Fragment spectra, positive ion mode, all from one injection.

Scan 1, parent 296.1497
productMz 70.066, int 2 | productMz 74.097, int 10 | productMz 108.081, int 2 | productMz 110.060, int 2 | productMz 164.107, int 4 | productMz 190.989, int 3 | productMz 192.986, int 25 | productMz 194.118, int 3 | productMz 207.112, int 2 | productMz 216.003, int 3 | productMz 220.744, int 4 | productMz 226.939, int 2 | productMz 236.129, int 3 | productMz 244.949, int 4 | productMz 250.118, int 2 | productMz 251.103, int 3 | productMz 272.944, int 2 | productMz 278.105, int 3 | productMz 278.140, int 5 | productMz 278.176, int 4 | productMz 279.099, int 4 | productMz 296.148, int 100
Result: Mass differences fit H2O to 278.140, C2H4O2 to 236.129, C5H8O4 to 164.107. By mass alone: 110.060 C6H8NO+, 108.081 C7H10N+, 74.097 C4H12N+. Formula: undetermined. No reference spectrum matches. RT = 0.9 min

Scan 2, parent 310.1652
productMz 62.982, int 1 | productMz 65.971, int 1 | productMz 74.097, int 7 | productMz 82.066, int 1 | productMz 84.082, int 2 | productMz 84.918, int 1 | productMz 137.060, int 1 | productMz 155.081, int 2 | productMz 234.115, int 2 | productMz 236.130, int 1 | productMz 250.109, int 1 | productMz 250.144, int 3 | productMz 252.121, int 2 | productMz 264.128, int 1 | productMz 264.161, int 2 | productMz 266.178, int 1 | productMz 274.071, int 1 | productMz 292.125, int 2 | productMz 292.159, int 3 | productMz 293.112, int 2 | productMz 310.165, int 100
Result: Tentative composition C16H24NO5+. RT = 0.9 min

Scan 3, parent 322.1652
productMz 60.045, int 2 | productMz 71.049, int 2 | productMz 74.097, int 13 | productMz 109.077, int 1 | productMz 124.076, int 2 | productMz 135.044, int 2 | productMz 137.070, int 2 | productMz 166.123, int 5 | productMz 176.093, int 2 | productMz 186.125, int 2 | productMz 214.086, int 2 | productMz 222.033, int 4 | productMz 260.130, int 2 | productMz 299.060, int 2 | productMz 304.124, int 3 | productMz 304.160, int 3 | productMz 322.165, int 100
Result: Tentative composition C17H24NO5+. RT = 0.9 min.
Peaks:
- 322.165: C17H24NO5+ (precursor)
- 176.093: C7H14NO4+
- 166.123: C10H16NO+
- 135.044: C8H7O2+
- 124.076: C7H10NO+
- 74.097: C4H12N+
- 71.049: C4H7O+
- 60.045: C2H6NO+

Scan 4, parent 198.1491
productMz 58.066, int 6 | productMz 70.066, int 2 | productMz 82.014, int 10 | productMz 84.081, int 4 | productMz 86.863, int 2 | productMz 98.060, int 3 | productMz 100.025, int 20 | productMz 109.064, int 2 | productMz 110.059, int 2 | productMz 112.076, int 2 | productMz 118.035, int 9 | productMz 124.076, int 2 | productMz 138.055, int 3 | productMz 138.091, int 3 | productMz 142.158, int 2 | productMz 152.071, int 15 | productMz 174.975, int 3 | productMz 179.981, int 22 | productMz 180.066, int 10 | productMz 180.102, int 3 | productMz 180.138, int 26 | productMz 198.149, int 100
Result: Ion formula C11H20NO2+; adduct and structure open. May be an in-source fragment. RT = 0.9 min

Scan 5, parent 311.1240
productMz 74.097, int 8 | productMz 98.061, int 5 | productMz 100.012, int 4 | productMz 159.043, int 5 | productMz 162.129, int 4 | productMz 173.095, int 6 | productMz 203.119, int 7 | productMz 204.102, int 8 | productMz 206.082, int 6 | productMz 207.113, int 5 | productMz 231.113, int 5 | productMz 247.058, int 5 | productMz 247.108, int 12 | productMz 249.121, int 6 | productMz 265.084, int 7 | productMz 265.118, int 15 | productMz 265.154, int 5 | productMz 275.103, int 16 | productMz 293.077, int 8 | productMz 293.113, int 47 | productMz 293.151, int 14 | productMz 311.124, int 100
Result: Likely formula C14H18N2O6 ([M+H]+, ion C14H19N2O6+). RT = 0.9 min

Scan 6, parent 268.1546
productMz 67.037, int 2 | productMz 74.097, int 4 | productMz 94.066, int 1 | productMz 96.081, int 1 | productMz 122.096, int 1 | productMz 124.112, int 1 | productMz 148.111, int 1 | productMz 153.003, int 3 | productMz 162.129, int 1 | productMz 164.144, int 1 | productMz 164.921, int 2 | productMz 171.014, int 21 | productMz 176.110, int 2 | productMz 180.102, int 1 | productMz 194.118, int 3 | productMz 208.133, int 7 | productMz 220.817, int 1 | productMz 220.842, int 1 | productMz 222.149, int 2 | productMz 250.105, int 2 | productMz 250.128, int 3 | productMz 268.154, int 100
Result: Ion formula C14H22NO4+; adduct and structure open. A better scan would help confirm this. RT = 0.9 min

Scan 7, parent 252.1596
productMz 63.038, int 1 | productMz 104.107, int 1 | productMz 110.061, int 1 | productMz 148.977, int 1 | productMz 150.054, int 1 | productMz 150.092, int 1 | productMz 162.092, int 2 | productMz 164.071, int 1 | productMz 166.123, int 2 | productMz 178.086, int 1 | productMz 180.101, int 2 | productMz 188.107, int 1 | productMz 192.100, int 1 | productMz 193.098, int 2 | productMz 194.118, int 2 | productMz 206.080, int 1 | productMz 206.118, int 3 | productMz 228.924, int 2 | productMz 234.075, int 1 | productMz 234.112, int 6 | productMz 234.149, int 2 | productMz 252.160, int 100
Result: Likely formula C14H21NO3 ([M+H]+, ion C14H22NO3+). RT = 0.9 min.
Peaks:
- 252.160: C14H22NO3+ (precursor)
- 234.149: C14H20NO2+
- 206.118: C12H16NO2+
- 194.118: C11H16NO2+
- 188.107: C12H14NO+
- 180.101: C10H14NO2+
- 178.086: C10H12NO2+
- 166.123: C10H16NO+
- 164.071: C9H10NO2+
- 162.092: C10H12NO+
- 150.092: C9H12NO+
- 110.061: C6H8NO+
- 104.107: C5H14NO+

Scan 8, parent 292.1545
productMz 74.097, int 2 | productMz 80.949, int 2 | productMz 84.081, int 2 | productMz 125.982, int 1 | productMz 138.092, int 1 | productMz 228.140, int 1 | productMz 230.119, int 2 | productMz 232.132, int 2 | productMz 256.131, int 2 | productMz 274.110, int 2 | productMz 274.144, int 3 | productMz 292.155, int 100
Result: Tentative composition C16H22NO4+. RT = 0.9 min.
Candidates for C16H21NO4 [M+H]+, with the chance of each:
- O=C1CC2CC3C(=O)C4(O)N5CCCC13C4(C2)C(O)CC5, p=20%
- O=C1C=C2C(O)(CCCN3CCC4=CCC(O)CC423)CO1, p=6%
- something else, p=74%
Peaks:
- 292.155: C16H22NO4+ (precursor)
- 274.144: C16H20NO3+
- 138.092: C8H12NO+
- 125.982: C4NO4+
- 84.081: C5H10N+
- 74.097: C4H12N+

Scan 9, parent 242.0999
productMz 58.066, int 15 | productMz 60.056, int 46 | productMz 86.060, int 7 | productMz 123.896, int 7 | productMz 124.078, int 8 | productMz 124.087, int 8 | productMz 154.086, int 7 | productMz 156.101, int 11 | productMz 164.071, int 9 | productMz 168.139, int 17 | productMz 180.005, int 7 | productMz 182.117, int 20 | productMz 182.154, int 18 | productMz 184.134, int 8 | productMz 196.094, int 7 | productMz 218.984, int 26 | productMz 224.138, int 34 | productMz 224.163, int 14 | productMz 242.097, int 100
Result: Tentative composition C9H17NNaO5+. Another ion of the same compound would help confirm this. RT = 1.0 min

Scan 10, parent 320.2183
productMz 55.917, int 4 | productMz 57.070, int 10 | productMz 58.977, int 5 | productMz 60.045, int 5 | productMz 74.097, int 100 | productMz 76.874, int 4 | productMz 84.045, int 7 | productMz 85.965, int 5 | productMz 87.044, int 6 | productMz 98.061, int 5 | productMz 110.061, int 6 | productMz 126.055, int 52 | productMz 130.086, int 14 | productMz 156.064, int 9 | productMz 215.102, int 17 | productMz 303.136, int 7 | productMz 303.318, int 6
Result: By mass alone: 130.086 C6H12NO2+, 126.055 C6H8NO2+, 110.061 C6H8NO+, 98.061 C5H8NO+, 87.044 C4H7O2+, 84.045 C4H6NO+, 74.097 C4H12N+, 57.070 C4H9+. Candidate ion formulas, none certain: C14H30N3O5+ (60% of fragment height). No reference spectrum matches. RT = 1.0 min

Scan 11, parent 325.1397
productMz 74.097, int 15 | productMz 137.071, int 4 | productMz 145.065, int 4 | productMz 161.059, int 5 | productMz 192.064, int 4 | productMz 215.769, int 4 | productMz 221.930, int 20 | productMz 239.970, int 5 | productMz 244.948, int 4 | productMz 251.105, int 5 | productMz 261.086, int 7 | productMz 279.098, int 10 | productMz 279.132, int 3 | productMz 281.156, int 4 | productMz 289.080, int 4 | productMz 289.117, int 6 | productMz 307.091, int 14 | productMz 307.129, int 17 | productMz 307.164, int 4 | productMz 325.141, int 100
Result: Tentative composition C15H21N2O6+. A better scan would help confirm this. RT = 1.0 min

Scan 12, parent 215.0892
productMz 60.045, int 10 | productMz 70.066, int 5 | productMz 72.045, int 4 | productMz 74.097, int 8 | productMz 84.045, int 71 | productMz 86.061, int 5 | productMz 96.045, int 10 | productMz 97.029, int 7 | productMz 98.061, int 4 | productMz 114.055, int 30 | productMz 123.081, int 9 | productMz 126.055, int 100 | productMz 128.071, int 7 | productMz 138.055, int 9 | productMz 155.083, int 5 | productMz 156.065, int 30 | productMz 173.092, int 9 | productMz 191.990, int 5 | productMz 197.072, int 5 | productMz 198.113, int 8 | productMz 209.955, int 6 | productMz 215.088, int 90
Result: By mass alone: 173.092 C7H13N2O3+, 156.065 C7H10NO3+, 138.055 C7H8NO2+, 96.045 C5H6NO+, 84.045 C4H6NO+. Formula: undetermined. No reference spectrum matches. RT = 1.0 min

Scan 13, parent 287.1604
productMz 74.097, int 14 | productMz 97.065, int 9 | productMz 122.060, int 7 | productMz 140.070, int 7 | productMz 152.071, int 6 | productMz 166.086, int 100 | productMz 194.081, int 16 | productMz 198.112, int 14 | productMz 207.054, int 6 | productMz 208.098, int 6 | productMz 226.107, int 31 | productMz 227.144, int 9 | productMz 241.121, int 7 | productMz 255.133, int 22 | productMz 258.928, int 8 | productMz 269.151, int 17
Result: Mass differences fit H2O to 269.151. By mass alone: 152.071 C8H10NO2+, 140.070 C7H10NO2+, 122.060 C7H8NO+, 97.065 C6H9O+, 74.097 C4H12N+. Formula: undetermined. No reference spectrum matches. RT = 1.0 min

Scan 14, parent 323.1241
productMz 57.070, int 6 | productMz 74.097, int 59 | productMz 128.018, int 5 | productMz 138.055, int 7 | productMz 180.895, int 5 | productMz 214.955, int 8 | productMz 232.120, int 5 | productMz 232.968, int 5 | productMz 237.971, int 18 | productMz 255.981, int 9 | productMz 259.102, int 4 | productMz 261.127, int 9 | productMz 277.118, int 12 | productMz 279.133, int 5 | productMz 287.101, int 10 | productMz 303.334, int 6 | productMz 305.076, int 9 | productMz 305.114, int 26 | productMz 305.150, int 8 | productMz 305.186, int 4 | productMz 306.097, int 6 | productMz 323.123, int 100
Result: Tentative composition C15H19N2O6+. RT = 1.0 min.
Peaks:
- 323.123: C15H19N2O6+ (precursor)
- 306.097: C15H16NO6+
- 305.114: C15H17N2O5+
- 138.055: C7H8NO2+
- 74.097: C4H12N+
- 57.070: C4H9+

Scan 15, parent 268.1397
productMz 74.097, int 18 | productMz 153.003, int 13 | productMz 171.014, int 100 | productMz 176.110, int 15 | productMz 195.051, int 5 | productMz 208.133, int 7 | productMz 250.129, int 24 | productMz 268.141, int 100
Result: Mass differences fit H2O to 250.129. By mass alone: 74.097 C4H12N+. Formula: undetermined. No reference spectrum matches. RT = 1.0 min

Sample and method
Source given for the study: environmental samples
Mass spectrometer: Q Exactive
Setting: CTD cast seawater
Material: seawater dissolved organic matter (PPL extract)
Method: LC-MS/MS positive mode, Q Exactive
Title: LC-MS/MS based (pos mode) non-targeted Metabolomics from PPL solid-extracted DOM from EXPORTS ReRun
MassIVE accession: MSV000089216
